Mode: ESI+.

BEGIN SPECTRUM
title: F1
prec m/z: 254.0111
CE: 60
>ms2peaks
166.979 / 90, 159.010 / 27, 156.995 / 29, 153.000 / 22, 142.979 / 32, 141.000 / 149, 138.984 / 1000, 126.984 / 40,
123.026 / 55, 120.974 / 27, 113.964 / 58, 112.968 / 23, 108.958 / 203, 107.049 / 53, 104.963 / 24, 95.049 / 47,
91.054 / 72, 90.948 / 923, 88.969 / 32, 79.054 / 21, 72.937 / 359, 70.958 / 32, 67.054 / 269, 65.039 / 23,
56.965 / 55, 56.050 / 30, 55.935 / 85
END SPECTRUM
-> Probably not a sample metabolite as such: iron adduct ion, FeC9H12NO4+.

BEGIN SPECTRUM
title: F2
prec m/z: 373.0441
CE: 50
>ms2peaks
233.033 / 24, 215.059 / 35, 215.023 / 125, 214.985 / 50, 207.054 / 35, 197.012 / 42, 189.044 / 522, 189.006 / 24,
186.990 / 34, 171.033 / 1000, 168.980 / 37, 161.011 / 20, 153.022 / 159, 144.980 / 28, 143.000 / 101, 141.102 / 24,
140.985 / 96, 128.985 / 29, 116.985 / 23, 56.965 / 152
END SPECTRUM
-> Reads as metal adduct ion.

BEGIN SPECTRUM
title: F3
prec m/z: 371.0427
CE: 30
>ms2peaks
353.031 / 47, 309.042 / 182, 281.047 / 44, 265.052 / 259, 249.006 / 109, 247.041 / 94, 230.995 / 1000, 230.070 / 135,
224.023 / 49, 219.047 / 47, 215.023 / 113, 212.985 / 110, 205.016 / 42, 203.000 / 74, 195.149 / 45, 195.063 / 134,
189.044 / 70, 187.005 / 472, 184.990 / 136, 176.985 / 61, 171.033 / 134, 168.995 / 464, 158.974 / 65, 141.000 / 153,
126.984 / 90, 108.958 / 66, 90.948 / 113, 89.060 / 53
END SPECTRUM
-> Fragments with one fitting formula: 89.060 C4H9O2+. Formula candidates: C10H16ClN4O7S+ 0.09. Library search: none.

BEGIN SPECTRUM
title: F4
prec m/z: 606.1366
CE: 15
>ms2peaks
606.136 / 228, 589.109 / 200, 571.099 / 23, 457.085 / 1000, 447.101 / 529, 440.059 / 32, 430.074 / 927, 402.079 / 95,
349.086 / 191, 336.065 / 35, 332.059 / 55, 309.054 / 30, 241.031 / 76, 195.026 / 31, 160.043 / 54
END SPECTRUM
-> Ion C22H32N5O9S3+, likely [M+H]+ of C22H31N5O9S3; structure open. Class: Carboxylic acids and derivatives. This scan alone may not settle the call.
Peak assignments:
160.043 C6H10NO2S+
402.079 C15H20N3O6S2+
447.101 C16H23N4O7S2+
457.085 C17H21N4O7S2+
589.109 C22H29N4O9S3+
606.136 C22H32N5O9S3+ (precursor)
Structure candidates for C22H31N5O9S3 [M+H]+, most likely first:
0.17 CC1(C)SC(C(NC(=O)C(N)c2ccc(O)cc2)C(=O)NC(CSSCC(N)C(=O)O)C(=O)O)NC1C(=O)O (in silico)
0.83 not listed

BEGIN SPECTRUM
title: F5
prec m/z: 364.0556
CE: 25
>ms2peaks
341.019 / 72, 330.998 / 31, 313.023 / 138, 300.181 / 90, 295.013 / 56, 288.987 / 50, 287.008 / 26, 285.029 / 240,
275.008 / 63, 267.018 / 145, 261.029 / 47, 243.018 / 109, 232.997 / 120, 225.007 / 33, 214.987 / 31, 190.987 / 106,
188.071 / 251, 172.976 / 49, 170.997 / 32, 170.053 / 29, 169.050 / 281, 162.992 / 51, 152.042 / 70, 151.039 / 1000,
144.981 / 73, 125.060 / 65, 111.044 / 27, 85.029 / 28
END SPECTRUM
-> Probably not a sample metabolite as such: calcium adduct ion, CaC11H18NO10+.

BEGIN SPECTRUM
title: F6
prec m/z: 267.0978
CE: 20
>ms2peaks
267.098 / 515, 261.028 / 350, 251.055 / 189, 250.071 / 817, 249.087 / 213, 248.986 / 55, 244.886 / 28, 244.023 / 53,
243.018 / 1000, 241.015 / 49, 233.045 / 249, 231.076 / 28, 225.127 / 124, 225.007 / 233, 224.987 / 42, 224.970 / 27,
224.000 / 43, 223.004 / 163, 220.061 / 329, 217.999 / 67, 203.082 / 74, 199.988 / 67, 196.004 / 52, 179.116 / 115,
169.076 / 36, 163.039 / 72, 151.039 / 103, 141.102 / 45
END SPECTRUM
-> Tentative composition C12H15N2O5+.

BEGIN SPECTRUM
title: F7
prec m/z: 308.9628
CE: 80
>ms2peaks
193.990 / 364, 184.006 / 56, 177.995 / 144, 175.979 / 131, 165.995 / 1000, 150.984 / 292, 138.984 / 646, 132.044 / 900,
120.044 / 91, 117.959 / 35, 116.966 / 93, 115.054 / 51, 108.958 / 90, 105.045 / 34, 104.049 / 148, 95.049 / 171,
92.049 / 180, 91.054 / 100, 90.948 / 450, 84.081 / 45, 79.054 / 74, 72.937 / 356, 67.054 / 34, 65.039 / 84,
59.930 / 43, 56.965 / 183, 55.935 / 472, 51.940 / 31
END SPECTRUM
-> Probably not a sample metabolite as such: iron adduct ion, FeC10H9N2O4S+.

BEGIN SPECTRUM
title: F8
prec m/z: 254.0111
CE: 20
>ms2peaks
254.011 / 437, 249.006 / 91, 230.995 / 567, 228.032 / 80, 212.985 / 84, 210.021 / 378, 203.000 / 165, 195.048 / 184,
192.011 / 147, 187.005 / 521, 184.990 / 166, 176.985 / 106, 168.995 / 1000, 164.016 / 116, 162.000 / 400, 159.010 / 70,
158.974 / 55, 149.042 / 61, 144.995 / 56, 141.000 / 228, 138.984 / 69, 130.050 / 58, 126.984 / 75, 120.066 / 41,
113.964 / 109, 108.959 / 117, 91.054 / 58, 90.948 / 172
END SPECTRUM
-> Probably not a sample metabolite as such: iron adduct ion, FeC9H12NO4+.

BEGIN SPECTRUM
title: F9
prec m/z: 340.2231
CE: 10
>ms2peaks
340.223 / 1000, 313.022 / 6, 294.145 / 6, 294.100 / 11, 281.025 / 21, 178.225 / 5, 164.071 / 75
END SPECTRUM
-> Ion C17H30N3O4+, likely [M+H]+ of C17H29N3O4; structure open. This scan alone may not settle the call.
Peak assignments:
164.071 C9H10NO2+
340.223 C17H30N3O4+ (precursor)

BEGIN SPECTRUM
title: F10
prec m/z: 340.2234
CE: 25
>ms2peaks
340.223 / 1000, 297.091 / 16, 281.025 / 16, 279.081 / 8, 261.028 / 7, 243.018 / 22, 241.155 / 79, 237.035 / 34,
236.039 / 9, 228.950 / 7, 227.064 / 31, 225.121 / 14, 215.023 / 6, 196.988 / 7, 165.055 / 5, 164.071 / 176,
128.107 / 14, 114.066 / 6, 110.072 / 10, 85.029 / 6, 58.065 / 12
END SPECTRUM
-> Ion C17H30N3O4+, likely [M+H]+ of C17H29N3O4; structure open. This scan alone may not settle the call.
Peak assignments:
58.065 C3H8N+
110.072 C5H8N3+
128.107 C7H14NO+
164.071 C9H10NO2+
241.155 C12H21N2O3+
340.223 C17H30N3O4+ (precursor)

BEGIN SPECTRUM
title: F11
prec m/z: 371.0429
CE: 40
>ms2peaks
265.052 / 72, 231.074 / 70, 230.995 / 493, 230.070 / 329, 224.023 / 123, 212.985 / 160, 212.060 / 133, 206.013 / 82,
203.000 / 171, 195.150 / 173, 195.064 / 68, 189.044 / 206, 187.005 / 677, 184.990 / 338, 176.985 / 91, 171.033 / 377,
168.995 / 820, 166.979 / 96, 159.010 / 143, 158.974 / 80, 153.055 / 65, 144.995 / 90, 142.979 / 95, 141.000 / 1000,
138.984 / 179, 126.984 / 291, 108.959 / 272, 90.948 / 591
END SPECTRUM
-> Fragments with one fitting formula: 153.055 C8H9O3+. Formula: undetermined. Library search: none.

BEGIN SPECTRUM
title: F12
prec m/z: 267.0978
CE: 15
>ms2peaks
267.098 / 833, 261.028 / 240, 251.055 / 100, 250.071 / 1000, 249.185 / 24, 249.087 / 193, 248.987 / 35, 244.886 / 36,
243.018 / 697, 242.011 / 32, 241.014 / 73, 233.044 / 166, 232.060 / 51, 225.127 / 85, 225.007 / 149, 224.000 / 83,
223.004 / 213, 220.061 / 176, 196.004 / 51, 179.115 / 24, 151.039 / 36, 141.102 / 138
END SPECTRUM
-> Tentative composition C12H15N2O5+.

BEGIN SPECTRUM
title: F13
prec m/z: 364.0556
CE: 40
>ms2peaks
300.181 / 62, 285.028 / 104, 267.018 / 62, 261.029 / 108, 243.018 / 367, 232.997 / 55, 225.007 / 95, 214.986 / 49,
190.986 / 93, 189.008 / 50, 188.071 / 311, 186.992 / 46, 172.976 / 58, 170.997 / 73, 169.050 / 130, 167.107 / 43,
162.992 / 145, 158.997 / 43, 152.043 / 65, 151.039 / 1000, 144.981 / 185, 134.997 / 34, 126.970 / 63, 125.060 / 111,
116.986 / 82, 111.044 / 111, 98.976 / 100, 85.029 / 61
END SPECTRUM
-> Probably not a sample metabolite as such: calcium adduct ion, CaC11H18NO10+.

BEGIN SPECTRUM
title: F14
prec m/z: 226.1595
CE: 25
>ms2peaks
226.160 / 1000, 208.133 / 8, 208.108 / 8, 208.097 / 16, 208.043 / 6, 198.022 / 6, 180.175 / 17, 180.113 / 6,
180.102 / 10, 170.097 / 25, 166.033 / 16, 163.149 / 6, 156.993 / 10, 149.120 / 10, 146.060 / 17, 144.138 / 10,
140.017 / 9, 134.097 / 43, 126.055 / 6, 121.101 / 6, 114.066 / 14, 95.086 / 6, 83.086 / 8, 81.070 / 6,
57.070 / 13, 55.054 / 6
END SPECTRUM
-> Tentative composition C16H20N+.

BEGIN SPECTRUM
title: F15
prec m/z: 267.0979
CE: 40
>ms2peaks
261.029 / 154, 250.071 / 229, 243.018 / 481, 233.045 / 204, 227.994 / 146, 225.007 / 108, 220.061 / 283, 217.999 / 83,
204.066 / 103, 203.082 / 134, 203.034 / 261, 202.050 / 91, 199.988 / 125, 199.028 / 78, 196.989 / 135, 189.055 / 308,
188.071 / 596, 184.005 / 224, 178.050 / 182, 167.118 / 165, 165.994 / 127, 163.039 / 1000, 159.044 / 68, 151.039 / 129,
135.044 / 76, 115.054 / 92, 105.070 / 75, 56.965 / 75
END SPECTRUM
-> Tentative composition C12H15N2O5+.
Peak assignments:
105.070 C8H9+
115.054 C9H7+
135.044 C8H7O2+
151.039 C8H7O3+
159.044 C10H7O2+
163.039 C9H7O3+
167.118 C9H15N2O+
178.050 C9H8NO3+
188.071 C11H10NO2+
189.055 C11H9O3+
202.050 C11H8NO3+
203.034 C11H7O4+
203.082 C11H11N2O2+
204.066 C11H10NO3+
220.061 C11H10NO4+
250.071 C12H12NO5+

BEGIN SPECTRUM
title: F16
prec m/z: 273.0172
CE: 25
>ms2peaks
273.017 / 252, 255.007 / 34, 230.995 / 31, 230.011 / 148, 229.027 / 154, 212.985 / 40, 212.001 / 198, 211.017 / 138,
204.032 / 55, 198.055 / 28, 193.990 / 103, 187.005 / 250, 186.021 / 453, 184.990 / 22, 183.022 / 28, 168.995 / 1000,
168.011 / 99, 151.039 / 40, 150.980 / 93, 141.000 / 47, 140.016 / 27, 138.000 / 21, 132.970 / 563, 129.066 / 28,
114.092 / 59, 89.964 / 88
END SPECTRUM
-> Probably not a sample metabolite as such: iron adduct ion, FeC8H13N2O5+.

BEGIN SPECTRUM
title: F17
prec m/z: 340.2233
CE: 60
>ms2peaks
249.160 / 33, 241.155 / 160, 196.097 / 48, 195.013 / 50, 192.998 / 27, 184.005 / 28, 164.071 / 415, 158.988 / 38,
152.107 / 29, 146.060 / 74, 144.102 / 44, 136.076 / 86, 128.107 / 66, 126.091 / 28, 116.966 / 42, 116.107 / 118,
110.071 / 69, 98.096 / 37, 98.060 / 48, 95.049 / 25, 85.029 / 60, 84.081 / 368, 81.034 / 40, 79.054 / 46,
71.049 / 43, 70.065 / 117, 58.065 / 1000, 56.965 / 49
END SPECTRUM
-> Ion C17H30N3O4+, likely [M+H]+ of C17H29N3O4; structure open.
Peak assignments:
58.065 C3H8N+
70.065 C4H8N+
71.049 C4H7O+
79.054 C6H7+
84.081 C5H10N+
85.029 C4H5O2+
98.060 C5H8NO+
110.071 C5H8N3+
116.107 C6H14NO+
128.107 C7H14NO+
136.076 C8H10NO+
144.102 C7H14NO2+
146.060 C9H8NO+
164.071 C9H10NO2+
196.097 C10H14NO3+
241.155 C12H21N2O3+

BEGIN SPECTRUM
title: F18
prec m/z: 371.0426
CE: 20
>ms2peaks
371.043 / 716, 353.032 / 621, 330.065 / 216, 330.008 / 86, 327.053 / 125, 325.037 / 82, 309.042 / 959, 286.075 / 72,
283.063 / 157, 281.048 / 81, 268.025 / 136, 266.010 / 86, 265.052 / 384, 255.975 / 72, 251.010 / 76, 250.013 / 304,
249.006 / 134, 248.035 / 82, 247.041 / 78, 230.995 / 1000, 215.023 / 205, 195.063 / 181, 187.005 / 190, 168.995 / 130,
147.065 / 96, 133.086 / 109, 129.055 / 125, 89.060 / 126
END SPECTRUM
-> Mass differences fit H2O to 353.032, CO2 to 327.053. Fragments with one fitting formula: 147.065 C6H11O4+, 133.086 C6H13O3+, 129.055 C6H9O3+, 89.060 C4H9O2+. Formula candidates: C10H16ClN4O7S+ 0.08. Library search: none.

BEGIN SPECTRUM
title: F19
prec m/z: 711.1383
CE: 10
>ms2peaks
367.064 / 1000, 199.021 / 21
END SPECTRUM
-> Tentative composition C28H32NaO20+. This scan alone may not settle the call.
Peak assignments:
367.064 C14H16NaO10+

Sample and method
Source given for the study: Homo sapiens
Project: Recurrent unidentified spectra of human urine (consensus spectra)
